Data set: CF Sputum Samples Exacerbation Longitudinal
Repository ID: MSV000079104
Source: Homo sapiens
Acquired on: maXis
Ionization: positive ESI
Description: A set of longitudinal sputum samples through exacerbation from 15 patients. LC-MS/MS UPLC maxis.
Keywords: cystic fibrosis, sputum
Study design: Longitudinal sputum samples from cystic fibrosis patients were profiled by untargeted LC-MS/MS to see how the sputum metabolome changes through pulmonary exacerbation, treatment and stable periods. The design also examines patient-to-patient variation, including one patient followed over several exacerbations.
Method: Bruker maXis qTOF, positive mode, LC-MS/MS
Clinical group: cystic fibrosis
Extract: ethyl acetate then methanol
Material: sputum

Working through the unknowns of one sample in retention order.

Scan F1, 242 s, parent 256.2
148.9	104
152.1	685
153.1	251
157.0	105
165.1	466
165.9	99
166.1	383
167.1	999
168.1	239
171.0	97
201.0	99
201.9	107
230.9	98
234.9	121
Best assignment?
Best ion formula, uncertain: C17H22NO+.

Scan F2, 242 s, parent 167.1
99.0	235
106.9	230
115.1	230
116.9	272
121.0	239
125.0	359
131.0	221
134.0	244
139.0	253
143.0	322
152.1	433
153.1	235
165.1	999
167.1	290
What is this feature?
Best ion formula, uncertain: C13H11+. Possibly formed in the source.

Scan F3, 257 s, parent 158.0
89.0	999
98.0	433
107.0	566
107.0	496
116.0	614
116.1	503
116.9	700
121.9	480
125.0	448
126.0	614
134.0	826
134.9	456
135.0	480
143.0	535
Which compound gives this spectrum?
Likely inorganic or metal-containing ion.

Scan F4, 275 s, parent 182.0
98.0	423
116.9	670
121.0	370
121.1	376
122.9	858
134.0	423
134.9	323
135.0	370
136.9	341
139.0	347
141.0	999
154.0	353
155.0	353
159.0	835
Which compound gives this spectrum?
Likely inorganic or metal-containing ion.

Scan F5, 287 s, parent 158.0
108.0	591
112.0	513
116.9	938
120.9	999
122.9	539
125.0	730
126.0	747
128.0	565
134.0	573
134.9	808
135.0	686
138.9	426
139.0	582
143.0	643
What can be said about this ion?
Likely inorganic or metal-containing ion.

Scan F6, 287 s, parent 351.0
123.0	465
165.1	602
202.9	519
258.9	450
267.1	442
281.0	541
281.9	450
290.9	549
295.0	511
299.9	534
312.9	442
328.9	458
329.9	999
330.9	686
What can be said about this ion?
Likely inorganic or metal-containing ion.

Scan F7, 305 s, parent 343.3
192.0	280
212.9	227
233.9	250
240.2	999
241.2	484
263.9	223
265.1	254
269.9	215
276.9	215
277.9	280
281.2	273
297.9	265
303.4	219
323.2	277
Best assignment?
Best ion formula, uncertain: C19H39N2O3+.

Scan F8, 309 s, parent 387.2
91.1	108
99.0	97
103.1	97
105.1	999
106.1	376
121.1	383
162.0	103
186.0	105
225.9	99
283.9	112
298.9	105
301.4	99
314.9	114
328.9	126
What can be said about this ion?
Ion C22H27O6+, likely [M+H]+ of C22H26O6; structure open.
Ranked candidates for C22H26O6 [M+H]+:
  0.38 Cc1ccc(C2OC3COC(c4ccc(C)cc4)OC3C(C(O)CO)O2)cc1
  0.07 Cc1ccc(C2OC3COC(c4ccccc4C)OC3C(C(O)CO)O2)cc1
  0.06 Cc1ccccc1C1OC2COC(c3ccccc3C)OC2C(C(O)CO)O1
  0.03 Cc1cccc(C2OC3COC(c4cccc(C)c4)OC3C(C(O)CO)O2)c1
  0.46 other

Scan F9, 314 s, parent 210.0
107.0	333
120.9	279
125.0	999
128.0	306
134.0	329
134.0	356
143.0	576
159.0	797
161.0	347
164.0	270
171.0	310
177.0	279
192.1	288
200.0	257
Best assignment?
Likely inorganic or metal-containing ion.

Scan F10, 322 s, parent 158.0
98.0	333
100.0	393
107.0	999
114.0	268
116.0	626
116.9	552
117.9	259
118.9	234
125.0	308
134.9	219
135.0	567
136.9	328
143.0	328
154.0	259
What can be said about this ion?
Likely inorganic or metal-containing ion.

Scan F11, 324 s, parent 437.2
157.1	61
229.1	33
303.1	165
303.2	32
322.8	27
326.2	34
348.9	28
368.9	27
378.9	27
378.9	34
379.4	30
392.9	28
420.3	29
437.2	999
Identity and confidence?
Best ion formula, uncertain: C24H30NaO6+. This ion alone may not settle the call.

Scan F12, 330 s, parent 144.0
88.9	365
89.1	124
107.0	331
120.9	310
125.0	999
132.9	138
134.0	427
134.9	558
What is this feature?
Likely inorganic or metal-containing ion.

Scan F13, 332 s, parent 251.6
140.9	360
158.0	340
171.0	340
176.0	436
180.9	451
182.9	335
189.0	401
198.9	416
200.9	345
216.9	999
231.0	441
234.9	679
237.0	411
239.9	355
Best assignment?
Likely inorganic or metal-containing ion.

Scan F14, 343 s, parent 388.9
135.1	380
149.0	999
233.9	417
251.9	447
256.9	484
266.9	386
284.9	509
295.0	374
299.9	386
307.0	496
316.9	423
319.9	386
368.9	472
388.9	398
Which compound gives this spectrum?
Likely inorganic or metal-containing ion.

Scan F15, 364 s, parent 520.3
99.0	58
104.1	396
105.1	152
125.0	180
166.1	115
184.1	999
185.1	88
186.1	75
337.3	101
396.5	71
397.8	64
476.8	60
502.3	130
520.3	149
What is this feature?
A weak lead: LPC 18:2, C26H50NO7P, [M+H]+.

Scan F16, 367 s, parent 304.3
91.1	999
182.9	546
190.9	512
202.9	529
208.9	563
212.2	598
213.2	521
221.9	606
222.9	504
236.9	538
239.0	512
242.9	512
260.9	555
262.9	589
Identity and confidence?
Best ion formula, uncertain: C21H38N+. A better scan would help confirm this.

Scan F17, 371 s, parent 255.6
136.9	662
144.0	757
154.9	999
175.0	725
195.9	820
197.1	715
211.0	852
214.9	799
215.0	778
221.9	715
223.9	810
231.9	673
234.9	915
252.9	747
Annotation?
Likely inorganic or metal-containing ion.

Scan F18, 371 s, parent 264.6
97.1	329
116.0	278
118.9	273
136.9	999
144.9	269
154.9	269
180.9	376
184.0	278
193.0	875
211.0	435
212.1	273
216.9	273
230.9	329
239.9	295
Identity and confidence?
Likely inorganic or metal-containing ion.

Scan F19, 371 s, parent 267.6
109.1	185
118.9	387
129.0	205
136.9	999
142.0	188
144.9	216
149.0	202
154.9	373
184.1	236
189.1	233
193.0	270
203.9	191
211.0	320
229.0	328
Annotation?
Likely inorganic or metal-containing ion.

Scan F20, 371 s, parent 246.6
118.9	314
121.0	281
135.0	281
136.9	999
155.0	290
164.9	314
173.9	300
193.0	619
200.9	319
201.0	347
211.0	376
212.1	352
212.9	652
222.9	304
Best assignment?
Likely inorganic or metal-containing ion.

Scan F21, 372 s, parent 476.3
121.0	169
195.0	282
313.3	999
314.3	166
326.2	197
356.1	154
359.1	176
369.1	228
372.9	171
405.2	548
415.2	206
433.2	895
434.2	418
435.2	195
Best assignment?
Best ion formula, uncertain: C21H44NNaO7P+.

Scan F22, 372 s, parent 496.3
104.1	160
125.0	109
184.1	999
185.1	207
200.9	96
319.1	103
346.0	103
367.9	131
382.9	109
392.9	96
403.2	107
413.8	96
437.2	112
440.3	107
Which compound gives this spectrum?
Best ion formula, uncertain: C24H51NO7P+.

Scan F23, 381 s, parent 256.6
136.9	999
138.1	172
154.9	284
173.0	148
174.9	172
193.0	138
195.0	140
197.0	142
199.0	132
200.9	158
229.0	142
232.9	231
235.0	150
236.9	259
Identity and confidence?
Likely inorganic or metal-containing ion.

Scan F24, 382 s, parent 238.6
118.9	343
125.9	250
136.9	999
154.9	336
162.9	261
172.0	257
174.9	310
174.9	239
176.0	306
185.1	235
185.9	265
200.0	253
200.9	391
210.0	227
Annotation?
Likely inorganic or metal-containing ion.

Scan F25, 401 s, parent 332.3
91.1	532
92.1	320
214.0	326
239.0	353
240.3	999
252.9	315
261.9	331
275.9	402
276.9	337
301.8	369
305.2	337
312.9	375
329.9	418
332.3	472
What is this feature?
Best ion formula, uncertain: C23H42N+.

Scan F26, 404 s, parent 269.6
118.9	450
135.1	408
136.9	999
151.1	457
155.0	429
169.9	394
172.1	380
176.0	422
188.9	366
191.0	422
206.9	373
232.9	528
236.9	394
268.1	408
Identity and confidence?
Likely inorganic or metal-containing ion.

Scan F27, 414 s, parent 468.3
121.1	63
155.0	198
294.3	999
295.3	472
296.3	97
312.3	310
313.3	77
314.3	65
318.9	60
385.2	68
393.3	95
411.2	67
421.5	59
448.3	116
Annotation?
Best ion formula, uncertain: C23H51NO6P+.

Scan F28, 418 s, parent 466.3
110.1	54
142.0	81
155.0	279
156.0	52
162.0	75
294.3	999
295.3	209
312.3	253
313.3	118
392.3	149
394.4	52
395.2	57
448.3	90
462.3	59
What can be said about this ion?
Best ion formula, uncertain: C23H49NO6P+.

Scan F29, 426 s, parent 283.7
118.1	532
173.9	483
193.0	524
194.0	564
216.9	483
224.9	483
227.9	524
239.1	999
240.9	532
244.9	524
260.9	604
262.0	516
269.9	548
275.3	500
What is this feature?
Likely inorganic or metal-containing ion.
